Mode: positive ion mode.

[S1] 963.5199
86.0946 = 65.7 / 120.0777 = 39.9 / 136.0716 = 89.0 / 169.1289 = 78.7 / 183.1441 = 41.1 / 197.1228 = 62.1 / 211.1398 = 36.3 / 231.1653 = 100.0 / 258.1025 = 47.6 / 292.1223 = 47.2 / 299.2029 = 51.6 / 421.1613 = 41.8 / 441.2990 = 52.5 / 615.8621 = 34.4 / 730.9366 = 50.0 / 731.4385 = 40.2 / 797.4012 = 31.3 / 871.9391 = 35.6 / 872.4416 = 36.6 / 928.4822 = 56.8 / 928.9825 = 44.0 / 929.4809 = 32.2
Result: Mass differences fit H2O + NH3 to 928.4822. Formula: undetermined. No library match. Elutes at 5.2 min.

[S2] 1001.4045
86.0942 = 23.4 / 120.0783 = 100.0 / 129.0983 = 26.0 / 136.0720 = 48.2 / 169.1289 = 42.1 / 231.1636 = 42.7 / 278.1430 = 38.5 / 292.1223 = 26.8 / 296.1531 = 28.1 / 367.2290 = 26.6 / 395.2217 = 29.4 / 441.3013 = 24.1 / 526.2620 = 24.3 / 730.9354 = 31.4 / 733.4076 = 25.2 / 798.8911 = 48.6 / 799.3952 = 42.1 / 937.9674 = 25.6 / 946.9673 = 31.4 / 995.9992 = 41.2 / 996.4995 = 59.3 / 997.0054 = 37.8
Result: Formula: undetermined. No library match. Elutes at 5.4 min.

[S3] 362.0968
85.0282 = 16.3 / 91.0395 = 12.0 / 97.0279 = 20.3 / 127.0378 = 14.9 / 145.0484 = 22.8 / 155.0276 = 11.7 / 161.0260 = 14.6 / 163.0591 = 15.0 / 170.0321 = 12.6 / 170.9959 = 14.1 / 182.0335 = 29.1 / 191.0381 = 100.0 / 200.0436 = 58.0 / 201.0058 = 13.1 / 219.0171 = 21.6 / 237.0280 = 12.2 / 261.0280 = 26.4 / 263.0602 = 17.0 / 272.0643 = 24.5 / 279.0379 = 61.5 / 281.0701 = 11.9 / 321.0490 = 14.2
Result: Mass differences fit C6H10O5 to 200.0436, C6H12O6 to 182.0335. Fragments with one fitting formula: 91.0395 C3H7O3+, 85.0282 C4H5O2+. Formula: undetermined. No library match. Elutes at 0.3 min.

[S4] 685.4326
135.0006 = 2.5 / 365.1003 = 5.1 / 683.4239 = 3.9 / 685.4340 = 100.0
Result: Best ion formula, uncertain: C42H63NaO4P+. This ion alone may not settle the call. Elutes at 11.8 min.

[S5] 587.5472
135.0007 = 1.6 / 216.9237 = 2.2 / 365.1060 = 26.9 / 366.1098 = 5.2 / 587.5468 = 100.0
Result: Best ion formula, uncertain: C36H72N2NaO2+. This ion alone may not settle the call. Elutes at 13.1 min.

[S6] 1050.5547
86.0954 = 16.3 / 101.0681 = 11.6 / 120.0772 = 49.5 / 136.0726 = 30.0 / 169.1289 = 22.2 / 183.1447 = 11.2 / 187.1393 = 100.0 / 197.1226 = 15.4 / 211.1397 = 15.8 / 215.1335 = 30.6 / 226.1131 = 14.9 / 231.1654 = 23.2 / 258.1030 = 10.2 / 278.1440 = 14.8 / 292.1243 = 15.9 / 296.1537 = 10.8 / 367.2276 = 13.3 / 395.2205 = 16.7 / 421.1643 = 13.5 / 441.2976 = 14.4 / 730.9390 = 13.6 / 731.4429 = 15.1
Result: Fragments with one fitting formula: 86.0954 C5H12N+. Often a marker: 86.0954 (leucine or isoleucine immonium); isomers are possible. Formula: undetermined. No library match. Elutes at 5.4 min.

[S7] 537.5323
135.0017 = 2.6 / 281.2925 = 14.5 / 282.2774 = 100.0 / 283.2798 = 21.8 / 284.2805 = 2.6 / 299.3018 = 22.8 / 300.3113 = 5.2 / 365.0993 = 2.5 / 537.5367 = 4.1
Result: [M+H]+ of C34H68N2O2; a weak lead is N-[2-(hexadecanoylamino)ethyl]hexadecanamide, CCCCCCCCCCCCCCCC(=O)NCCNC(=O)CCCCCCCCCCCCCCC or something close to it. Confidence 0.68. Elutes at 12.0 min.
Ranked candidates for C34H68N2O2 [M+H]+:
- N-[2-(hexadecanoylamino)ethyl]hexadecanamide, CCCCCCCCCCCCCCCC(=O)NCCNC(=O)CCCCCCCCCCCCCCC 68%
- something else 32%
Assigned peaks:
- 537.5367 C34H69N2O2+ (precursor)
- 282.2774 C18H36NO+
- 281.2925 C18H37N2+

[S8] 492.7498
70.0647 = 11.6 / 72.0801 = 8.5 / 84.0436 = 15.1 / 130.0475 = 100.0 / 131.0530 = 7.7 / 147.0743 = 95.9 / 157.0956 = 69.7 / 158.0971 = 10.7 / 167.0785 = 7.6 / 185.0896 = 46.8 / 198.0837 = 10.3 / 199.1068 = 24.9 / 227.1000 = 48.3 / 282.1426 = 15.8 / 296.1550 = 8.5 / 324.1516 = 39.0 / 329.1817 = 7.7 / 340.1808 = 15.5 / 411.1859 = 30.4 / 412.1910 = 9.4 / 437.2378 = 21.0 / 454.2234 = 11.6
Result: Fragments with one fitting formula: 84.0436 C4H6NO+, 72.0801 C4H10N+, 70.0647 C4H8N+. Often a marker: 84.0436 (glutamate or glutamine fragment); isomers are possible. Formula: undetermined. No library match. Elutes at 3.3 min.

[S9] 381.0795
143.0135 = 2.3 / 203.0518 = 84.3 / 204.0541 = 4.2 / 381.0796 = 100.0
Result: Composition C15H18NaO10+; not identified further. A better scan would help confirm this. Confidence 0.91. Elutes at 0.3 min.
Assigned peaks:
- 381.0796 C15H18NaO10+ (precursor)
- 203.0518 C6H12NaO6+

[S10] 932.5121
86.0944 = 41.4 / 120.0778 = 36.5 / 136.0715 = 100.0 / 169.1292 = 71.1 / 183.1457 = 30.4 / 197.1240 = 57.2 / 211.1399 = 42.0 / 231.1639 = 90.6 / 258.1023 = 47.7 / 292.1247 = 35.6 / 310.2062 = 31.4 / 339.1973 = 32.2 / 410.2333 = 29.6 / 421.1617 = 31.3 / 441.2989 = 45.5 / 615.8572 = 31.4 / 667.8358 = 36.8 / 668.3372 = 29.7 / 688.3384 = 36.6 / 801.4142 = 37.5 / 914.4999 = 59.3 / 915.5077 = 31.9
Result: Best ion formula, uncertain: C56H66N7O6+. This ion alone may not settle the call. Confidence 0.61. Elutes at 5.5 min.
Assigned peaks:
- 339.1973 C11H27N6O6+
- 310.2062 C11H28N5O5+
- 292.1247 C9H18N5O6+
- 258.1023 C17H12N3+
- 211.1399 C6H19N4O4+
- 197.1240 C5H17N4O4+
- 136.0715 C3H10N3O3+

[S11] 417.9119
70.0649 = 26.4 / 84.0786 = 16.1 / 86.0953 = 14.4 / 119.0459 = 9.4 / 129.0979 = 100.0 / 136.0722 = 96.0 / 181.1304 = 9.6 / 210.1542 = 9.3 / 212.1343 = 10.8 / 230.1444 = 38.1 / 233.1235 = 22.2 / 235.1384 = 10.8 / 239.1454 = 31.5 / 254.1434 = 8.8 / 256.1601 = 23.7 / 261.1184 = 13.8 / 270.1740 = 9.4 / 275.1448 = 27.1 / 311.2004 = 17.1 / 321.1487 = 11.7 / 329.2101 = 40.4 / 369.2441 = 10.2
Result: Fragments with one fitting formula: 86.0953 C5H12N+, 70.0649 C4H8N+. Often a marker: 70.0649 (proline immonium); isomers are possible. Formula: undetermined. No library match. Elutes at 4.0 min.

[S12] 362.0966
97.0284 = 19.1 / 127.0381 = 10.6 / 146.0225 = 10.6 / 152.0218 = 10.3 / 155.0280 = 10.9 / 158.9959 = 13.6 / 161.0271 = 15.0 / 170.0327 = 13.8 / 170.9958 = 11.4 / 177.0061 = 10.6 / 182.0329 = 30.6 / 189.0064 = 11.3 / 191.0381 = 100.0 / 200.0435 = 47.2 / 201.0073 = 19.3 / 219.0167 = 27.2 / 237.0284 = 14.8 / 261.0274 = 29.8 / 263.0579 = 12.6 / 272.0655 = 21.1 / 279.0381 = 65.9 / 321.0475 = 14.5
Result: Mass differences fit C6H10O5 to 200.0435, C6H12O6 to 182.0329. Fragments with one fitting formula: 97.0284 C5H5O2+. Formula: undetermined. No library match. Elutes at 0.2 min.

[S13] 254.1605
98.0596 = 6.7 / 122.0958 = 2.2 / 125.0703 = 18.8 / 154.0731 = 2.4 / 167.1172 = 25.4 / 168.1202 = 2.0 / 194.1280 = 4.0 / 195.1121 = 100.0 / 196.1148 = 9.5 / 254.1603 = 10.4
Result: [M+H]+ of C11H19N5O2; a weak lead is Verpacamide A, NC(N)=NCCCC1NC(=O)C2CCCN2C1=O or something close to it. Class: Carboxylic acids and derivatives. Confidence 0.68. Elutes at 0.4 min.
Ranked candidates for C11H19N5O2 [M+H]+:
- Verpacamide A, NC(N)=NCCCC1NC(=O)C2CCCN2C1=O 68%
- something else 32%
Assigned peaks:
- 254.1603 C11H20N5O2+ (precursor)
- 195.1121 C10H15N2O2+
- 194.1280 C10H16N3O+
- 167.1172 C9H15N2O+
- 125.0703 C6H9N2O+
- 98.0596 C5H8NO+

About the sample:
Source given for the study: food metagenome
Acquired on: maXis
Material: Yogurt_plain_whole_milk
Extract: ethanol-water (19:1)
Setting: solid material, frozen
Method: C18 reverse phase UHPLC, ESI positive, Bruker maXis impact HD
Title: GFOP - Food - Beverage - Data set 1
Tags: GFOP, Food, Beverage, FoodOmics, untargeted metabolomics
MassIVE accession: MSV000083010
